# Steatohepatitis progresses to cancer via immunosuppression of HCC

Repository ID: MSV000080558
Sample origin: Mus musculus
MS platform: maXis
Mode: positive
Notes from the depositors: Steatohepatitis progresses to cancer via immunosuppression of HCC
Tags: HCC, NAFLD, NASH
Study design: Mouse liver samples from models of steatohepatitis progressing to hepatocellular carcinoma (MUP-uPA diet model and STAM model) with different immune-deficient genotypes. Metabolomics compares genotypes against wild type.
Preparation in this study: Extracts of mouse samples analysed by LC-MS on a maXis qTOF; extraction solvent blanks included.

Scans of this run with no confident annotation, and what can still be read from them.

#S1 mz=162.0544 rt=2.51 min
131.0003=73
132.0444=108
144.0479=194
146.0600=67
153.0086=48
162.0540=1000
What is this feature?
Tentative composition C9H8NO2+.

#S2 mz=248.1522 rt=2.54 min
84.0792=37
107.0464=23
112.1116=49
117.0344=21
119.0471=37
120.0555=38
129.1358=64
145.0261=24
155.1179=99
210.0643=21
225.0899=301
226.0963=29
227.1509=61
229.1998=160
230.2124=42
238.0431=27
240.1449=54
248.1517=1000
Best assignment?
Small ions: 112.1116 C7H14N+, 84.0792 C5H10N+. No confident formula. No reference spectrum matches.

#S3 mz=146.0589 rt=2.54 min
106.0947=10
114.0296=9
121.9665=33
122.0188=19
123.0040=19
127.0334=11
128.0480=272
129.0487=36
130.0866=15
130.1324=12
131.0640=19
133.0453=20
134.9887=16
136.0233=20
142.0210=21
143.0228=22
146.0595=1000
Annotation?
Composition C9H8NO+; not identified further. A better scan would help confirm this. Confidence 0.95.
Assigned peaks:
- 146.0595: C9H8NO+ (precursor)
- 128.0480: C9H6N+ (H2O lost)

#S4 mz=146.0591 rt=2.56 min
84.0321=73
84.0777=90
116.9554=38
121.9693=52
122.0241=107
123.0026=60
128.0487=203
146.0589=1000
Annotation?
Tentative composition C9H8NO+. May be an in-source fragment.

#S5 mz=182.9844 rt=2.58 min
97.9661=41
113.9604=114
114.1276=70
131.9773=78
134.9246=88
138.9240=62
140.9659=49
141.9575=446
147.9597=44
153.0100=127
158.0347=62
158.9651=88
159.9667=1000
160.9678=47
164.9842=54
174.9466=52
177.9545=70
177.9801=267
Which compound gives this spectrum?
Likely inorganic or metal-containing ion. Confidence 0.80.

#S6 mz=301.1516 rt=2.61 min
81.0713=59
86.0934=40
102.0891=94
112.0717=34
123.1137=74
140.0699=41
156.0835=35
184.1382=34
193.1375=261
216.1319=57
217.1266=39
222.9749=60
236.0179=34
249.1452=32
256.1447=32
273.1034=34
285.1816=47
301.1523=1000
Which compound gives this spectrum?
Composition C15H22N2NaO3+; not identified further. This ion alone may not settle the call.

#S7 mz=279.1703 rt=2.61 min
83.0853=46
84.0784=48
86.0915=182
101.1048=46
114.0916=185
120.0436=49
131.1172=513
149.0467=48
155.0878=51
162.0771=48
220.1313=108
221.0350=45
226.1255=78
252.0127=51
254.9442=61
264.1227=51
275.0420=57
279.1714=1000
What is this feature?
Tentative composition C15H23N2O3+. Confidence 0.59.
Assigned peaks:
- 279.1714: C15H23N2O3+ (precursor)
- 220.1313: C13H18NO2+ (C2H5NO lost)
- 131.1172: C6H15N2O+
- 120.0436: C7H6NO+
- 114.0916: C6H12NO+
- 83.0853: C6H11+
Candidates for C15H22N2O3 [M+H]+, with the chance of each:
- CC(=O)NCCCCNC(=O)CCc1ccc(O)cc1 (in silico), p=0.11
- not listed, p=0.89

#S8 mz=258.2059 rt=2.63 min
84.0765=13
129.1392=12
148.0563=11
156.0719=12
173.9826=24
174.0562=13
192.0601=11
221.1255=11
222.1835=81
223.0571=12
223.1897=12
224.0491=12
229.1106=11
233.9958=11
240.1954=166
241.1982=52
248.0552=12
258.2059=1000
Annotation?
Ion C14H28NO3+, likely [M+H]+ of C14H27NO3; structure open. Confidence 0.80.
Assigned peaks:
- 258.2059: C14H28NO3+ (precursor)
- 240.1954: C14H26NO2+ (H2O lost)
- 222.1835: C14H24NO+ (2 H2O lost)

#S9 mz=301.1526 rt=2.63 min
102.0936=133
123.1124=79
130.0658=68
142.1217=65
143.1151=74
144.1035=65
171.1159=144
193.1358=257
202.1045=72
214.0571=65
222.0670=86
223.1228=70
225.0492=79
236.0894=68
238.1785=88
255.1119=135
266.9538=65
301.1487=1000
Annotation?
Composition C15H22N2NaO3+; not identified further. This ion alone may not settle the call.

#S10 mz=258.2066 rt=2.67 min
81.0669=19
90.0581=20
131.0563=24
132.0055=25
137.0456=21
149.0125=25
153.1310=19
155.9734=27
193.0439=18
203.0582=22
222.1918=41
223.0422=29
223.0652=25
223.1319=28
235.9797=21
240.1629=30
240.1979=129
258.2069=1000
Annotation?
Tentative composition C14H28NO3+.

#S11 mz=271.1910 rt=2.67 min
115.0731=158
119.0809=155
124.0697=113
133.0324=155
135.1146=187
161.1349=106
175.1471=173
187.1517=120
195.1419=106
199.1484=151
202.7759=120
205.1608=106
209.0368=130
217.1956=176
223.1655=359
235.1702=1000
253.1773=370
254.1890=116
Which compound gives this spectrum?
Ion C15H27O4+, likely [M+H]+ of C15H26O4; structure open.

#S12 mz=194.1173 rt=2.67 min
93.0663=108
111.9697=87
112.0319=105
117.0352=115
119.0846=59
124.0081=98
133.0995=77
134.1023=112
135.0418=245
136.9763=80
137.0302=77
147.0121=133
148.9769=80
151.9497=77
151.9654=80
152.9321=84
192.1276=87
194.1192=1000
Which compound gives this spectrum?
Tentative composition C11H16NO2+. A better scan would help confirm this.

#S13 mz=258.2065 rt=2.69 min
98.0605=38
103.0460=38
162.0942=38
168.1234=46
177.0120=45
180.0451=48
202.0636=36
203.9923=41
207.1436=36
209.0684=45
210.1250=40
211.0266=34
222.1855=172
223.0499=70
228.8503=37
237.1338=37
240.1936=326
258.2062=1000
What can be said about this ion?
Tentative composition C14H28NO3+.

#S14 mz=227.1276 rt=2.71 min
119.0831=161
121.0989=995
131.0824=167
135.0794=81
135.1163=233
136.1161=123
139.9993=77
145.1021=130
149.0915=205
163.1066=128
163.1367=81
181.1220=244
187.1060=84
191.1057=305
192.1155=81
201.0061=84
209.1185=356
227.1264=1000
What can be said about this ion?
Ion C12H19O4+, likely [M+H]+ of C12H18O4; structure open.

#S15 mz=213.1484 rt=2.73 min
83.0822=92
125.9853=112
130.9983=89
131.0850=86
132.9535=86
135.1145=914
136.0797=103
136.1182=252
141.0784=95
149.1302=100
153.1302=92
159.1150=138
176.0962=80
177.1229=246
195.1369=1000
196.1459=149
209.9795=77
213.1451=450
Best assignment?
Composition C12H21O3+; not identified further. A better scan would help confirm this.

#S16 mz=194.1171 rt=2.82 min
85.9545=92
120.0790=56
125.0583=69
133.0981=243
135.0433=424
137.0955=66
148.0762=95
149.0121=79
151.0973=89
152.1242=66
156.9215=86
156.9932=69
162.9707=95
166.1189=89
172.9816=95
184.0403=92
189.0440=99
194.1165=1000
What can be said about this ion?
Composition C11H16NO2+; not identified further. A better scan would help confirm this.

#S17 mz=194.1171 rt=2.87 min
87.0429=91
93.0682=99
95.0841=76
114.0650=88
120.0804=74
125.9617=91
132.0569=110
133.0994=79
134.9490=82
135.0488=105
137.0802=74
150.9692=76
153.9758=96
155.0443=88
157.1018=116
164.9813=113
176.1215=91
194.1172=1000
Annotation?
Tentative composition C11H16NO2+.

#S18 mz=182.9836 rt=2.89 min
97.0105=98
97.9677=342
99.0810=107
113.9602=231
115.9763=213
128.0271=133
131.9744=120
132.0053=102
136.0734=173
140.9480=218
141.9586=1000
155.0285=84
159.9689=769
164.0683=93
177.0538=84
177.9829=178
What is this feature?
Likely inorganic or metal-containing ion. Confidence 0.80.

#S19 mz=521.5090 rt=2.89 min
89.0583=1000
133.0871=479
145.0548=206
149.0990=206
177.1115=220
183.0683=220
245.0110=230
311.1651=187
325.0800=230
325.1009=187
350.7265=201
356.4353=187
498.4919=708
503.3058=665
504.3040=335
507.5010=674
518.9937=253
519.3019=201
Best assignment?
Small ions: 89.0583 C4H9O2+. No confident formula. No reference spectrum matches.

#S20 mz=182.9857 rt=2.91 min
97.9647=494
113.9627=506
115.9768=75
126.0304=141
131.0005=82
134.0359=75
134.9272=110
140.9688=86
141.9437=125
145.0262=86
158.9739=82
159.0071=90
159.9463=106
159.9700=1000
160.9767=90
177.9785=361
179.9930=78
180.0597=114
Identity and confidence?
Likely inorganic or metal-containing ion. A better scan would help confirm this. Confidence 0.76.

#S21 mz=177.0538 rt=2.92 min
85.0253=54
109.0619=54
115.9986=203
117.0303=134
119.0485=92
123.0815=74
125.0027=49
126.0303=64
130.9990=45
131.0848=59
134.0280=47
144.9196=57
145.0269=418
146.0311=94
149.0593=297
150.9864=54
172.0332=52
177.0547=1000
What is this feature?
Tentative composition C10H9O3+.

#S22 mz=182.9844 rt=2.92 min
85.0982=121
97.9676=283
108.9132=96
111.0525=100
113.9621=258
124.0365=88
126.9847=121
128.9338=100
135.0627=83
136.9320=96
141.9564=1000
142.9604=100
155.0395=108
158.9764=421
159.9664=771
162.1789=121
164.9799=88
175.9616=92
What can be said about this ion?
Likely inorganic or metal-containing ion. A better scan would help confirm this. Confidence 0.78.

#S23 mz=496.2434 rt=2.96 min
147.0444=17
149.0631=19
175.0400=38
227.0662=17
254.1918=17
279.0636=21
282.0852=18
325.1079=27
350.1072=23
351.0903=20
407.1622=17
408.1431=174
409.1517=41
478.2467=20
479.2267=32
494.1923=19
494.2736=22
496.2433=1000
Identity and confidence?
Tentative composition C25H35N3NaO6+. This ion alone may not settle the call. Confidence 0.83.
Assigned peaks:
- 496.2433: C25H35N3NaO6+ (precursor)
- 408.1431: C21H23NNaO6+ (C4H12N2 lost)
- 350.1072: C17H17N3NaO4+
- 325.1079: C19H17O5+
- 254.1918: C18H24N+
- 175.0400: C10H7O3+
- 147.0444: C9H7O2+

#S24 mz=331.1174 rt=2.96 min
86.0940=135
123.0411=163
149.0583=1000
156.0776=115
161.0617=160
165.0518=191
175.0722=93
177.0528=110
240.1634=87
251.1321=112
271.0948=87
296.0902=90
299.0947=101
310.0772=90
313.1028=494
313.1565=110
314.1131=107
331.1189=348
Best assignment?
Tentative composition C18H19O6+.

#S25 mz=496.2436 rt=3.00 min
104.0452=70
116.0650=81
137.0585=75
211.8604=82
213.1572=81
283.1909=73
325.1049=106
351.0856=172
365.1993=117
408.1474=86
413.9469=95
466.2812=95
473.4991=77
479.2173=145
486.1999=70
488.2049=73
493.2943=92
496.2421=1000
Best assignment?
Tentative composition C25H35N3NaO6+. This ion alone may not settle the call.
